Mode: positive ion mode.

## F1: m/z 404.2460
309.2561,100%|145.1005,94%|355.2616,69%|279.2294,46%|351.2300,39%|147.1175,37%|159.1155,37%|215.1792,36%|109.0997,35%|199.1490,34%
Ion formula C20H38NO5S+; adduct and structure open. A better scan would help confirm this. RT 176 s.

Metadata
Species: Mus musculus
MS platform: impact
Genotype: ApoE knockout
Material: feces
Study: ApoE-Knockout Mice Hypoxia Antibiotics
Keywords: Fecal, Mouse, Hypoxia
